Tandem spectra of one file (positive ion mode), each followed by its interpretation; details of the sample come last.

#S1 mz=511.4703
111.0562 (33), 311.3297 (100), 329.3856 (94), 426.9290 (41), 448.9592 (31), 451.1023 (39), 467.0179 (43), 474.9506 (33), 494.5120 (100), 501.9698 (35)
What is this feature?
Tentative composition C32H63O4+. Some main peaks are unassigned, so the spectrum may be mixed. tR 139 s.

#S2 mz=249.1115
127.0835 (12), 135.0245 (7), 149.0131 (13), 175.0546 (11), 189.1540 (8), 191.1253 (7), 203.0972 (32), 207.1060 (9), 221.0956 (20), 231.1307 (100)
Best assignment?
Ion formula C14H17O4+; adduct and structure open. A better scan would help confirm this. Some main peaks are unassigned, so the spectrum may be mixed. tR 406 s.

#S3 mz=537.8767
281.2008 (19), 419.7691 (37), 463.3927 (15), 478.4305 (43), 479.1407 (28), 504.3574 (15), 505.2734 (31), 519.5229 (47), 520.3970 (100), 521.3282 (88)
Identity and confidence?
Reads as inorganic or metal-containing ion. A better scan would help confirm this. Confidence 0.78. tR 768 s.

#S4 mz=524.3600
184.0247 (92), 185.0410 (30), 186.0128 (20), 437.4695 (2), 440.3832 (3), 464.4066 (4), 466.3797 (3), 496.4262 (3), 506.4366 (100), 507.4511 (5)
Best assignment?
Tentative composition C26H53NO7P+. The selected precursor is its M+2 isotope peak. tR 1161 s.

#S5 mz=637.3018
147.1171 (10, C11H15+), 189.1642 (2), 239.0471 (8, C11H12O4P+), 295.1099 (4, C15H20O4P+), 337.0242 (51, C11H15O8P2+), 393.0870 (65, C15H23O8P2+), 469.1177 (21, C21H27O8P2+), 525.1803 (83, C25H35O8P2+), 581.2434 (100, C29H43O8P2+ loss of C4H8), 637.3054 (3, precursor)
Best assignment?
Tentative composition C33H51O8P2+. Confidence 0.58. tR 1441 s.
Ranked candidates for C33H50O8P2 [M+H]+: 0.28 CC(C)(C)c1ccc(OP2(=O)OCC3(CO2)COP(=O)(Oc2ccc(C(C)(C)C)cc2C(C)(C)C)OC3)c(C(C)(C)C)c1; 0.72 other

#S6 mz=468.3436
312.3797 (4), 313.3394 (6), 314.2985 (9), 407.3460 (2), 425.2550 (12), 448.4130 (3), 449.3647 (13), 450.3332 (100, C23H49NO5P+ loss of H2O), 451.3575 (5)
Identity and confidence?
Tentative composition C23H51NO6P+. Confidence 0.55. tR 1622 s.

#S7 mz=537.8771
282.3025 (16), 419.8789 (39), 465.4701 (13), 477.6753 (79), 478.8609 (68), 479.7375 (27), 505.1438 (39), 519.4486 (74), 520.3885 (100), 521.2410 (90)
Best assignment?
Reads as inorganic or metal-containing ion. A better scan would help confirm this. Confidence 0.78. tR 1679 s.

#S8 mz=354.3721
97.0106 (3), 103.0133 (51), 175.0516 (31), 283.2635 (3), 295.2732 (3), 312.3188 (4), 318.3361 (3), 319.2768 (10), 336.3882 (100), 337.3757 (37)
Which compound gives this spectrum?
Tentative composition C23H48NO+. Another ion of the same compound would help confirm this. Some main peaks are unassigned, so the spectrum may be mixed. tR 1724 s.

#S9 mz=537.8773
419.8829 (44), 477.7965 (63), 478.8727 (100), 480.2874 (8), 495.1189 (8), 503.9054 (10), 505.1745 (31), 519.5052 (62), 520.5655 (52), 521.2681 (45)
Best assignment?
Reads as inorganic or metal-containing ion. A better scan would help confirm this. Confidence 0.78. tR 1892 s.

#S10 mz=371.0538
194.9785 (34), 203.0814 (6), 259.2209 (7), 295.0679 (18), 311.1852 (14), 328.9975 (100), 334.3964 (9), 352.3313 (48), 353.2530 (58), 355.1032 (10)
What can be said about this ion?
Reads as metal adduct ion. A better scan would help confirm this. Confidence 0.76. tR 1953 s.

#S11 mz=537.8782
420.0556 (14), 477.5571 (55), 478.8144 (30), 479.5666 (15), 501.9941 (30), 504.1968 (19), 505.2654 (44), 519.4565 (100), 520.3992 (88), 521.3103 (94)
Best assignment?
Reads as inorganic or metal-containing ion. A better scan would help confirm this. Confidence 0.78. tR 2074 s.

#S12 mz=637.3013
239.0445 (2), 337.0240 (8, C11H15O8P2+), 393.0863 (19, C15H23O8P2+), 469.1157 (5), 525.1802 (42, C25H35O8P2+), 581.2433 (100, C29H43O8P2+ loss of C4H8), 637.3055 (9, precursor)
What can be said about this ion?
Tentative composition C33H51O8P2+. A better scan would help confirm this. Confidence 0.59. tR 2210 s.
Ranked candidates for C33H50O8P2 [M+H]+: 0.34 CC(C)(C)c1ccc(OP2(=O)OCC3(CO2)COP(=O)(Oc2ccc(C(C)(C)C)cc2C(C)(C)C)OC3)c(C(C)(C)C)c1; 0.66 other

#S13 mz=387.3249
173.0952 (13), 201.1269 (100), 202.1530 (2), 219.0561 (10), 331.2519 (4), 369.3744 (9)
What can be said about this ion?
Formula candidates: C26H43O2+ 0.57. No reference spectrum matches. tR 2383 s.

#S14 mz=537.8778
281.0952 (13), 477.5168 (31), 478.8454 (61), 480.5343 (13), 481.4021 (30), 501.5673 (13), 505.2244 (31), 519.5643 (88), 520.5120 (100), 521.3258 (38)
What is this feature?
Reads as inorganic or metal-containing ion. A better scan would help confirm this. Confidence 0.78. tR 2449 s.

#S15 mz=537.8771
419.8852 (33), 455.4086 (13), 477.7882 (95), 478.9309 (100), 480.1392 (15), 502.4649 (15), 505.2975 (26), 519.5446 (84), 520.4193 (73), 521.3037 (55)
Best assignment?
Reads as inorganic or metal-containing ion. A better scan would help confirm this. Confidence 0.78. tR 2519 s.

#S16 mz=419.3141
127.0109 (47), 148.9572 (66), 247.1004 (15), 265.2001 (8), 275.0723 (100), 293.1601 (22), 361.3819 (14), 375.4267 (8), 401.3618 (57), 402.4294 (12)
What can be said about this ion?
Tentative composition C26H43O4+. Some main peaks are unassigned, so the spectrum may be mixed. tR 2659 s.

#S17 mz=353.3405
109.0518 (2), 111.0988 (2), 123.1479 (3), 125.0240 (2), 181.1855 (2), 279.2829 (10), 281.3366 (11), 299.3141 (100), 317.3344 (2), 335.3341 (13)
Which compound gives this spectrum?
Tentative composition C23H45O2+. A better scan would help confirm this. tR 2752 s.

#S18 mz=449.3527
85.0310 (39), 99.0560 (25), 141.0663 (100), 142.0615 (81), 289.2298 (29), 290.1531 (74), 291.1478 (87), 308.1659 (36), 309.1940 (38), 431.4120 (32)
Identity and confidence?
Low-mass fragments fit 141.0663 C6H9N2O2+, 99.0560 C4H7N2O+. No confident formula. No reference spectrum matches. tR 2762 s.

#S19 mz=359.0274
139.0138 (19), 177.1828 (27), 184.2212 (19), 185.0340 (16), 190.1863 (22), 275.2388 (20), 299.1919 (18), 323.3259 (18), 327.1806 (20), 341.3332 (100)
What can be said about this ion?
Low-mass fragments fit 139.0138 C5H3N2O3+. No confident formula. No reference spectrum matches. tR 3039 s.

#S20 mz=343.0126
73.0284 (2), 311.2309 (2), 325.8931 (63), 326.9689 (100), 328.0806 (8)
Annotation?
Reads as inorganic or metal-containing ion. Confidence 0.65. tR 3044 s.

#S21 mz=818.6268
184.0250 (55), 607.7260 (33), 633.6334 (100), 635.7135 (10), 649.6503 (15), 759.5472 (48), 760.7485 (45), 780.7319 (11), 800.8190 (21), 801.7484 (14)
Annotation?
Tentative composition C52H84NO6+. tR 3195 s.

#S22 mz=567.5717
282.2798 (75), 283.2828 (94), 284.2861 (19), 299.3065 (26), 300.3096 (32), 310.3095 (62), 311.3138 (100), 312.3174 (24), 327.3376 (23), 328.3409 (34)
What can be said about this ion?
Ion formula C36H73N2O2+; adduct and structure open. The selected precursor is its M+2 isotope peak. tR 3623 s.

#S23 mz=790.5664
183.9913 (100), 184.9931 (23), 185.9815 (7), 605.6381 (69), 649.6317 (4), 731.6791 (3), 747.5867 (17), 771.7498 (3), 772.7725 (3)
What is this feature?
Tentative composition C44H82NNaO7P+. Another ion of the same compound would help confirm this. tR 3667 s.

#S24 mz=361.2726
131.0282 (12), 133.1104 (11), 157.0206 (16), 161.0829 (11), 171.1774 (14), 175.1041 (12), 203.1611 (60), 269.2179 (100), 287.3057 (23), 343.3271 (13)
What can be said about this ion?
Tentative composition C23H37O3+. Some main peaks are unassigned, so the spectrum may be mixed. tR 3698 s.

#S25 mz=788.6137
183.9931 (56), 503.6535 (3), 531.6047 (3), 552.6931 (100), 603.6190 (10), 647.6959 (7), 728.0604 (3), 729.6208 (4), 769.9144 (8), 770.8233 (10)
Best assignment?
Tentative composition C44H87NO8P+. tR 4152 s.

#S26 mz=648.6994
312.3268 (1), 322.3476 (1), 340.3581 (24, C22H46NO+), 341.3612 (2), 354.3738 (1), 630.6932 (1), 648.7023 (100, precursor)
Which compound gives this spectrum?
Tentatively N-docosyldocosanamide, CCCCCCCCCCCCCCCCCCCCCCNC(=O)CCCCCCCCCCCCCCCCCCCCC or a related isomer (C44H89NO, [M+H]+). Confidence 0.51. tR 4232 s.
Ranked candidates for C44H89NO [M+H]+: 0.51 N-docosyldocosanamide, CCCCCCCCCCCCCCCCCCCCCCNC(=O)CCCCCCCCCCCCCCCCCCCCC; 0.49 other

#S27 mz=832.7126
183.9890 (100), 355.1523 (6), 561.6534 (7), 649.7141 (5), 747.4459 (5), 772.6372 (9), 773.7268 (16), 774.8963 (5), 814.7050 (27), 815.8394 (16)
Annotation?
Tentative composition C48H99NO7P+. tR 4587 s.

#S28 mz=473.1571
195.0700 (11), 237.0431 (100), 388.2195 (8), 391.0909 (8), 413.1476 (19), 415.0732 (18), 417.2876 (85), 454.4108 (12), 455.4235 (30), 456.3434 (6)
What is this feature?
Tentative composition C23H26ClN4O5+. tR 4829 s.

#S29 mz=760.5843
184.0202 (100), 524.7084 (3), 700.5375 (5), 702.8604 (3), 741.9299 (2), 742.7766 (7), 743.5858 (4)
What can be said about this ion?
Tentative composition C42H83NO8P+. A better scan would help confirm this. tR 4844 s.

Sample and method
Organism: Homo sapiens
Acquired on: LTQ Orbitrap Velos
Preparation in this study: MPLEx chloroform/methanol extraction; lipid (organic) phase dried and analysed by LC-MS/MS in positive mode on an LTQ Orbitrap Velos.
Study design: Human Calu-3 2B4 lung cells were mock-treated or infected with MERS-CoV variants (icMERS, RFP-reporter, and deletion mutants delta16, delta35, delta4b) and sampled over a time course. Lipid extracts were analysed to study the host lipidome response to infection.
Material: Calu-3 2B4 cells
Method: lipidomics, positive mode
Treatment: icMERS-CoV infection
Time: 12 hours
Data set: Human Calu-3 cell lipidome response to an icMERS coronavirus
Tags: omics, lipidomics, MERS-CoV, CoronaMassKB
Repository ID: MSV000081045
